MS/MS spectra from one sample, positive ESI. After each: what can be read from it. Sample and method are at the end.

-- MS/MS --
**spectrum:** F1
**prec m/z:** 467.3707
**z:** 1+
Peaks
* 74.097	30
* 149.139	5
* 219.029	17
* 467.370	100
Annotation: Composition C26H52NaO5+; not identified further. Another ion of the same compound would help confirm this. Observed at 687 s.

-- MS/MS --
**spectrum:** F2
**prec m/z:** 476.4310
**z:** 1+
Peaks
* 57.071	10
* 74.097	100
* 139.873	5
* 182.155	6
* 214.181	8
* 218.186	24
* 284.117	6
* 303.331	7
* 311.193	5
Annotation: Ion formula probably C27H58NO5+. This scan alone may not settle the call. (p = 0.70). Observed at 692 s.

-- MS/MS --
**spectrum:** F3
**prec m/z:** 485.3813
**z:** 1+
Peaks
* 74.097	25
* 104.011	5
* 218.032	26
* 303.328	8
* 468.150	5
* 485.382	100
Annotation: Composition C26H54NaO6+; not identified further. Another ion of the same compound would help confirm this. Observed at 685 s.

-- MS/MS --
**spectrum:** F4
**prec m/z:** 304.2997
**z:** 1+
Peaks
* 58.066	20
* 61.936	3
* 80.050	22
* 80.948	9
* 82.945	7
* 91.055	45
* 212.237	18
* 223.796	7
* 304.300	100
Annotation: [M]+ of C21H38N; a weak lead is Benzododecinium, CCCCCCCCCCCC[N+](C)(C)Cc1ccccc1 or something close to it. (p = 0.68). Observed at 679 s.
Candidates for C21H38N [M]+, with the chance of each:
68% Benzododecinium, CCCCCCCCCCCC[N+](C)(C)Cc1ccccc1
6% Cetylpyridinium, CCCCCCCCCCCCCCCC[n+]1ccccc1
26% none of these

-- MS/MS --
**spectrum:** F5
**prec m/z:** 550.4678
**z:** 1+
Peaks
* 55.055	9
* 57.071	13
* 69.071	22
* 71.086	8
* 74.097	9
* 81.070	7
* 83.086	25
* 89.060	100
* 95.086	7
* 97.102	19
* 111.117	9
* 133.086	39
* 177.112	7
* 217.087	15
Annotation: [M+NH4]+ of C30H60O7; a weak lead is CCCCCCCCC=CCCCCCCCCOCCOCCOCCOCCOCCOCCO or something close to it. Class: Organooxygen compounds. (p = 0.63). Observed at 685 s.
Candidates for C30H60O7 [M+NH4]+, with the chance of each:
63% CCCCCCCCC=CCCCCCCCCOCCOCCOCCOCCOCCOCCO
37% none of these

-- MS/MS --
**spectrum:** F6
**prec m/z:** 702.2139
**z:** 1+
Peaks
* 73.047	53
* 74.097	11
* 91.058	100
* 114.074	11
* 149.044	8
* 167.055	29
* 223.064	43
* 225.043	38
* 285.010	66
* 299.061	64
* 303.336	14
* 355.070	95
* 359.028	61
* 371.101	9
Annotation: Likely siloxane background ion. (p = 0.95). Observed at 690 s.

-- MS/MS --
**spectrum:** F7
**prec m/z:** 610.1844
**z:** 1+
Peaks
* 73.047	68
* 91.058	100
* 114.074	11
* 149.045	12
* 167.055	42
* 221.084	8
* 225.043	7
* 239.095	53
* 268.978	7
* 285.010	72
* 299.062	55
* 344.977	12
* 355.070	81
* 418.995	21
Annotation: Likely siloxane background ion. (p = 0.95). Observed at 691 s.

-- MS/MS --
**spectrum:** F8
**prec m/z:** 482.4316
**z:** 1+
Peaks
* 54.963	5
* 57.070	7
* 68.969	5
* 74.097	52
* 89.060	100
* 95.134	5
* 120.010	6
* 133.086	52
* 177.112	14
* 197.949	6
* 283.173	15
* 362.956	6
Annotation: Low-mass fragments fit 133.086 C6H13O3+, 89.060 C4H9O2+, 74.097 C4H12N+. Often a marker: 133.086 (polyethylene glycol unit), 89.060 (polyethylene glycol unit); isomers are possible. Formula: undetermined. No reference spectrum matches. Observed at 672 s.

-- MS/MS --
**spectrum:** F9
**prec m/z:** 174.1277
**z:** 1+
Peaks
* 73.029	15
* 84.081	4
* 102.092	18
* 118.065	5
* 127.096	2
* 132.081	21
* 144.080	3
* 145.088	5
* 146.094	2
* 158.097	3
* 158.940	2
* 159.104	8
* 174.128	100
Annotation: Mass differences fit C3H6 to 132.081, C4H8 to 118.065. Tentatively 2,2,4-Trimethyl-1,2-dihydroquinoline, CC1=CC(C)(C)Nc2ccccc21 (C12H15N, [M+H]+). This scan alone may not settle the call. (p = 0.61). Observed at 684 s.
Candidates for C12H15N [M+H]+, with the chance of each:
61% 2,2,4-Trimethyl-1,2-dihydroquinoline, CC1=CC(C)(C)Nc2ccccc21
39% none of these

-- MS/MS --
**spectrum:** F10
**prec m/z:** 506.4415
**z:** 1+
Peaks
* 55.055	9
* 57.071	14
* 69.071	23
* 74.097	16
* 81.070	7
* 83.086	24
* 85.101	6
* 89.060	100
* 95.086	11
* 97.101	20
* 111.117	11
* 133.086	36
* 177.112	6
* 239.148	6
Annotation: [M+NH4]+ of C28H56O6; a weak lead is CCCCCCCCC=CCCCCCCCCOCCOCCOCCOCCOCCO or something close to it. Class: Organooxygen compounds. (p = 0.60). Observed at 686 s.
Candidates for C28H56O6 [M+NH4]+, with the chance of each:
60% CCCCCCCCC=CCCCCCCCCOCCOCCOCCOCCOCCO
40% none of these

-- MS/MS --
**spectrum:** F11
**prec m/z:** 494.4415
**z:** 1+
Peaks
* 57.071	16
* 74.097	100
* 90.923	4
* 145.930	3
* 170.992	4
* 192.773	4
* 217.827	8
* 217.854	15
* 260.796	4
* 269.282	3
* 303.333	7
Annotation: Ion formula probably C27H60NO6+. Another ion of the same compound would help confirm this. (p = 0.66). Observed at 680 s.

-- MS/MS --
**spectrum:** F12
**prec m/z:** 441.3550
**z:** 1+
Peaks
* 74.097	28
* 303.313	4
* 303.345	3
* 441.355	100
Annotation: Composition C24H50NaO5+; not identified further. Another ion of the same compound would help confirm this. Observed at 685 s.

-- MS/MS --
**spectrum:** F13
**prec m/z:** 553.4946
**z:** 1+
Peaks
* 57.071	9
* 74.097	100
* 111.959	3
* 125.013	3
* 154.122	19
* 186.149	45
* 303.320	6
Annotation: Low-mass fragments fit 74.097 C4H12N+. Candidate ion formulas, none certain: C33H65N2O4+, score 0.74. Top candidate: [M+H]+ of C33H64N2O4. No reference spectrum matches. Observed at 673 s.

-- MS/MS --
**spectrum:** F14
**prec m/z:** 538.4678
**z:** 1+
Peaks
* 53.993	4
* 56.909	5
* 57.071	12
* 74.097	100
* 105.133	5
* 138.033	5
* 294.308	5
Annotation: Ion formula probably C29H64NO7+. This scan alone may not settle the call. (p = 0.79). Observed at 678 s.

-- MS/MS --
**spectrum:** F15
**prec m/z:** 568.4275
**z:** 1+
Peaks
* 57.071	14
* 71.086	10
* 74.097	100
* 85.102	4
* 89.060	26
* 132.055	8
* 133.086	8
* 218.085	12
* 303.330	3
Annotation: Low-mass fragments fit 133.086 C6H13O3+, 89.060 C4H9O2+, 74.097 C4H12N+. Often a marker: 89.060 (polyethylene glycol unit); isomers are possible. Formula: undetermined. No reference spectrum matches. Observed at 683 s.

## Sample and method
Source given for the study: environmental samples
MS platform: Q Exactive
Preparation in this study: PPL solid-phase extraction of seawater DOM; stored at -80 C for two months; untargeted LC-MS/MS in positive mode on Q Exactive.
Method: LC-MS/MS positive mode, Q Exactive
Data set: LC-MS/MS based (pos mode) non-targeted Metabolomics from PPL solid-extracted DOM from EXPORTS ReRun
